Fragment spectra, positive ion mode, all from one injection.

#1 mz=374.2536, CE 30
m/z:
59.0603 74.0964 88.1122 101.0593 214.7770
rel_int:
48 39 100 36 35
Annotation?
Tentative composition C19H36NO6+. This scan alone may not settle the call. Estimated probability 0.88. The spectrum may be mixed. Elutes at 5.5 min.

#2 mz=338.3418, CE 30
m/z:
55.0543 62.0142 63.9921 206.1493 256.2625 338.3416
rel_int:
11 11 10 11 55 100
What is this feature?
Fragment formulas: 256.2625 C16H34NO+, 55.0543 C4H7+. Tentative composition C22H44NO+. Estimated probability 0.84. The spectrum may be mixed. Elutes at 5.5 min.
Chance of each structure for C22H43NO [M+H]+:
- N-cyclohexylhexadecanamide, CCCCCCCCCCCCCCCC(=O)NC1CCCCC1, p=0.26
- none of these, p=0.74

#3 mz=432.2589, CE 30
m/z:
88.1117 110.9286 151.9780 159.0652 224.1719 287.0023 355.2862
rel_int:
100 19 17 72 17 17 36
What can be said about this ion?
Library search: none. No formula scored well. Low-mass fragments fit 159.0652 C7H11O4+, 88.1117 C5H14N+. The spectrum may be mixed. Elutes at 5.5 min.

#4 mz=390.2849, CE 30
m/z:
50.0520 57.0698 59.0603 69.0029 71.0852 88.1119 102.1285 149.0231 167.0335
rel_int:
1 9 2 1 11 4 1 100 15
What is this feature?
Tentative composition C20H40NO6+. Another ion of the same compound would help confirm this. Estimated probability 0.74. The spectrum may be mixed. Elutes at 5.6 min.

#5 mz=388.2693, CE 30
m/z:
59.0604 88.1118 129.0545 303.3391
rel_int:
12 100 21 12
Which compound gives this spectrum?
Tentative composition C20H38NO6+. This scan alone may not settle the call. Estimated probability 0.80. The spectrum may be mixed. Elutes at 5.5 min.

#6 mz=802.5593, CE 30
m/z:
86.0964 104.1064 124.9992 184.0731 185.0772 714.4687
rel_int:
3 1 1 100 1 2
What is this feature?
Tentative composition C43H81NO10P+. Elutes at 5.5 min.

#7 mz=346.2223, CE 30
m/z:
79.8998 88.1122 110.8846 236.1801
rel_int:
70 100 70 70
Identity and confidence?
Tentative composition C17H32NO6+. This scan alone may not settle the call. Some main peaks are unassigned, so the spectrum may be mixed. Elutes at 5.5 min.

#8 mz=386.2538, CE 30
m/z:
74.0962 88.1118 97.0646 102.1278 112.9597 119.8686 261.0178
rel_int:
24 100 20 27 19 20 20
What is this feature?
Peaks explained: 102.1278 C6H16N+, 88.1118 C5H14N+. Tentative composition C20H36NO6+. Estimated probability 0.62. The spectrum may be mixed. Elutes at 5.5 min.

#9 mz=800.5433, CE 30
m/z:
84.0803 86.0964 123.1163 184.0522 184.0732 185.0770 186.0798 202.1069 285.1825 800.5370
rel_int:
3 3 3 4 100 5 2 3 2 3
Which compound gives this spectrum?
Ion C43H79NO10P+, likely [M+H]+ of C43H78NO10P; structure open. Estimated probability 0.77. Elutes at 5.5 min.

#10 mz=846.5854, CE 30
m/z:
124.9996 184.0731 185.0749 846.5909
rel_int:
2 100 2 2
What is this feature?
Tentative composition C45H85NO11P+. This scan alone may not settle the call. Estimated probability 0.70. Elutes at 5.5 min.

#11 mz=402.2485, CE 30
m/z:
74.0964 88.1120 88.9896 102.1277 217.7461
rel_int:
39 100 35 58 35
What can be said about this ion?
Tentative composition C20H36NO7+. This scan alone may not settle the call. Estimated probability 0.71. The spectrum may be mixed. Elutes at 5.5 min.

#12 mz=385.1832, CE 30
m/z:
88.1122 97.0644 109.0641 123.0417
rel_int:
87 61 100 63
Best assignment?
Tentative composition C17H30NaO8+. Another ion of the same compound would help confirm this. Estimated probability 0.75. The spectrum may be mixed. Elutes at 5.6 min.

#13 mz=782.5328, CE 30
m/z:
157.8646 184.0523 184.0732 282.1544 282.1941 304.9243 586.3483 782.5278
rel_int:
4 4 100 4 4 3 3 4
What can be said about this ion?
Tentative composition C43H77NO9P+. Elutes at 5.5 min.

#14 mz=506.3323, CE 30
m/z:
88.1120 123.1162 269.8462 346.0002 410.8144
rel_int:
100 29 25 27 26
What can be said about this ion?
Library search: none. Formula candidates: C25H48NO9+ 0.47. Low-mass fragments fit 123.1162 C9H15+, 88.1120 C5H14N+. Elutes at 5.6 min.

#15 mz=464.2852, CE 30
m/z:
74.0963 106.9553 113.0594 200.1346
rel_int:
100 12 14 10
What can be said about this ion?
Tentative composition C22H42NO9+. Another ion of the same compound would help confirm this. Estimated probability 0.60. The spectrum may be mixed. Elutes at 5.5 min.

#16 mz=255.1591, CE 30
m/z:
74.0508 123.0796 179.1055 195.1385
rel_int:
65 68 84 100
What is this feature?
Peaks explained: 195.1385 C12H19O2+, 179.1055 C11H15O2+, 123.0796 C8H11O+. Tentative composition C14H23O4+. Estimated probability 0.58. The spectrum may be mixed. Elutes at 5.5 min.
Chance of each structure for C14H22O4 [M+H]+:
- methyl 2,3,5-triethyl-4,6-dioxocyclohexane-1-carboxylate, CCC1C(=O)C(CC)C(CC)C(C(=O)OC)C1=O, p=0.09
- CCC1C(OC)=CC(CC)(C(=O)OC)C=C1OC, p=0.06
- 1-(1,4-dioxaspiro[4.5]decan-8-yl)hexane-1,5-dione, CC(=O)CCCC(=O)C1CCC2(CC1)OCCO2, p=0.04
- none of these, p=0.81

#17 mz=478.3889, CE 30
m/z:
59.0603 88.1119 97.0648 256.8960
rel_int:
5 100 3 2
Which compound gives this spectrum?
Tentative composition C29H52NO4+. Estimated probability 0.76. Elutes at 5.5 min.

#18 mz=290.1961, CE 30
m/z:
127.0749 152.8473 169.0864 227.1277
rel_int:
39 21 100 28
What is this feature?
Tentative composition C14H28NO5+. This scan alone may not settle the call. Some main peaks are unassigned, so the spectrum may be mixed. The spectrum may be mixed. Elutes at 5.5 min.

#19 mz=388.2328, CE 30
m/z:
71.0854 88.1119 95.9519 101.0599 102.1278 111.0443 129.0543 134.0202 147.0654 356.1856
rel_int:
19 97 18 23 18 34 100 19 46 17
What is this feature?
Main product ions: 147.0654 C6H11O4+, 129.0543 C6H9O3+, 111.0443 C6H7O2+, 88.1119 C5H14N+. Tentative composition C19H34NO7+. Estimated probability 0.62. The spectrum may be mixed. Elutes at 5.6 min.

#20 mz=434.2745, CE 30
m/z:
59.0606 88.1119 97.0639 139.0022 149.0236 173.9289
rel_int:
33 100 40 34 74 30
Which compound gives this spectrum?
Tentative composition C21H40NO8+. This scan alone may not settle the call. Estimated probability 0.83. Elutes at 5.5 min.

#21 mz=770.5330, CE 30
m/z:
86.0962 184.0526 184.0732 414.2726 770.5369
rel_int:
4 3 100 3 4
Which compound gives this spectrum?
Peaks explained: 184.0732 C5H15NO4P+, 86.0962 C5H12N+. A weak lead: PC 34:4;O, C42H76NO9P, [M+H]+. Estimated probability 0.65. Elutes at 5.5 min.

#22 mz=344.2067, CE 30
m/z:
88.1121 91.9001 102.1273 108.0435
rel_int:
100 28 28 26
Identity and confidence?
Fragments: 108.0435 C6H6NO+, 102.1273 C6H16N+, 88.1121 C5H14N+. Tentative composition C17H30NO6+. Estimated probability 0.54. Elutes at 5.5 min.

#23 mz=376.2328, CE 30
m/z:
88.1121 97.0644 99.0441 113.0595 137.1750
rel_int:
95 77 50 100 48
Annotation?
Fragments: 113.0595 C6H9O2+, 97.0644 C6H9O+, 88.1121 C5H14N+. Tentative composition C18H34NO7+. Estimated probability 0.61. Elutes at 5.5 min.

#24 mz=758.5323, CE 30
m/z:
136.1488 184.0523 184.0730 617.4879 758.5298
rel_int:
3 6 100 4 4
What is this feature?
Tentative composition C41H77NO9P+. Elutes at 5.5 min.

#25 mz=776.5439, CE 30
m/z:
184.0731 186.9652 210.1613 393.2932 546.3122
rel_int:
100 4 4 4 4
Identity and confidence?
Ion C41H79NO10P+, likely [M+H]+ of C41H78NO10P; structure open. Estimated probability 0.72. Elutes at 5.5 min.

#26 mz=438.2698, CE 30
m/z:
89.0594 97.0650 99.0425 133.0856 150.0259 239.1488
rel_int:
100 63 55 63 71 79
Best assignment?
Tentative composition C20H40NO9+. Another ion of the same compound would help confirm this. Estimated probability 0.78. The spectrum may be mixed. Elutes at 5.5 min.

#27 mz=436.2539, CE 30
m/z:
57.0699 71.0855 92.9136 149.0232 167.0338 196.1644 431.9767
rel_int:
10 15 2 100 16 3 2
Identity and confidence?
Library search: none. No formula scored well. Low-mass fragments fit 71.0855 C5H11+, 57.0699 C4H9+. The spectrum may be mixed. Elutes at 5.5 min.

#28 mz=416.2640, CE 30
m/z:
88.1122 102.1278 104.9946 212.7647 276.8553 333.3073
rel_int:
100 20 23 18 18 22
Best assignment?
Tentative composition C21H38NO7+. Another ion of the same compound would help confirm this. Estimated probability 0.59. The spectrum may be mixed. Elutes at 5.5 min.

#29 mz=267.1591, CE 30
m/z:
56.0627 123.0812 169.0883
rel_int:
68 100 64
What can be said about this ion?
Ion formula C15H23O4+; adduct and structure open. This scan alone may not settle the call. Estimated probability 0.98. The spectrum may be mixed. Elutes at 5.5 min.

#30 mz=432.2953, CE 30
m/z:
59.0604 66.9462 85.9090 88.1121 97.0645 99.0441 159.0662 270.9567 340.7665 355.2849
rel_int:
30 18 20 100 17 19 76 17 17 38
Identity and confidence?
Tentative composition C22H42NO7+. This scan alone may not settle the call. The spectrum may be mixed. Elutes at 5.5 min.

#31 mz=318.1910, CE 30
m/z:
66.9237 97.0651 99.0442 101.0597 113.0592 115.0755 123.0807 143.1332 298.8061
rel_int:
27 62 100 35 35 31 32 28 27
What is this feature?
Assigned ions: 101.0597 C5H9O2+, 99.0442 C5H7O2+, 97.0651 C6H9O+. Tentative composition C15H28NO6+. Estimated probability 0.87. Elutes at 5.5 min.

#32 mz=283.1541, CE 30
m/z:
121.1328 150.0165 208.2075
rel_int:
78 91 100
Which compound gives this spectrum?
Tentative composition C15H23O5+. Another ion of the same compound would help confirm this. Some main peaks are unassigned, so the spectrum may be mixed. The spectrum may be mixed. Elutes at 5.5 min.

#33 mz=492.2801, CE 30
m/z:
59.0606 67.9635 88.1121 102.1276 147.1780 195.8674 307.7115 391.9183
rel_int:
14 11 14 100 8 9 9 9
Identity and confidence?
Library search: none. No formula scored well. Low-mass fragments fit 102.1276 C6H16N+, 88.1121 C5H14N+, 59.0606 C2H7N2+. The spectrum may be mixed. Elutes at 5.5 min.

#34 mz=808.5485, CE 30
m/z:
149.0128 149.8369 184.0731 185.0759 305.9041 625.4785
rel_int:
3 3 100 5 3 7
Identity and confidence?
Fragments: 625.4785 C33H70O8P+, 184.0731 C5H15NO4P+. Tentative composition C45H79NO9P+. Elutes at 5.5 min.

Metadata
Organism: Caenorhabditis elegans
Acquired on: Thermo Orbitrap ID-X Tribrid
Medium: NGM plates with OP50, 51 mM NaCl
Method: positive mode lipidomics, C18
Genotype: osm-8(dr170) mutant
Time: day 1 adult
Material: whole worms (day 1 adults)
Sample: sample source: C.Elegans tissue
Title: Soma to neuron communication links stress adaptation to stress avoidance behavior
